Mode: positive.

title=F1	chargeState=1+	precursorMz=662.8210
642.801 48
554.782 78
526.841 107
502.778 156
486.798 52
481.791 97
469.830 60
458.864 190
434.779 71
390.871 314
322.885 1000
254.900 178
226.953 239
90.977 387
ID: Reads as inorganic or metal-containing ion. RT 68 s.

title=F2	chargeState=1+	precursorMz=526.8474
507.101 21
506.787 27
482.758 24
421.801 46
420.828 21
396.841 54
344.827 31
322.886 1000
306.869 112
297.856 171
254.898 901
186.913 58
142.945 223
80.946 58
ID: Reads as inorganic or metal-containing ion. RT 68 s.

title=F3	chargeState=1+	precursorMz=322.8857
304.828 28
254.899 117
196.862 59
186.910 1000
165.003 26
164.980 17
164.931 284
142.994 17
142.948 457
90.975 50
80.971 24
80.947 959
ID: Reads as inorganic or metal-containing ion. RT 69 s.

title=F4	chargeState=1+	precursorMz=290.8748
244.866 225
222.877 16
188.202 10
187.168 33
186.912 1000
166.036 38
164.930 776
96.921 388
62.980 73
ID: Reads as inorganic or metal-containing ion. RT 69 s.

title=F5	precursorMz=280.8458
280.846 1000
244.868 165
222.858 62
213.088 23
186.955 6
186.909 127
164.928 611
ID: Reads as inorganic or metal-containing ion. RT 70 s.

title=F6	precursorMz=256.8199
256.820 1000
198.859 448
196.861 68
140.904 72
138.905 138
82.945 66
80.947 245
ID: Reads as inorganic or metal-containing ion. RT 71 s.

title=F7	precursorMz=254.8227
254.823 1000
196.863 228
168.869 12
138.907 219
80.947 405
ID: Reads as inorganic or metal-containing ion. RT 72 s.

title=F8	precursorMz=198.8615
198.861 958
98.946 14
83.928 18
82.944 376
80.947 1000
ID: Reads as inorganic or metal-containing ion. RT 72 s.

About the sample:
Organism or sample type: Mus musculus
Instrument: 6545 Q-TOF LC/MS
Preparation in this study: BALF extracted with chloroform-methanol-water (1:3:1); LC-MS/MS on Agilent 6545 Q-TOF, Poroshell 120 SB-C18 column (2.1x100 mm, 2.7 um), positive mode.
Treatment: untreated
Latitude and longitude as deposited: 40.00 N, 83.02 W
Material: bronchoalveolar lavage fluid
Health: healthy
Extract: chloroform-methanol-water (1:3:1)
Project: Metadata upload MSV000089900 -GNPS - Untargeted metabolomics of mice BALF (treatment of ARDS with engineered EVs) (POSITIVE mode)
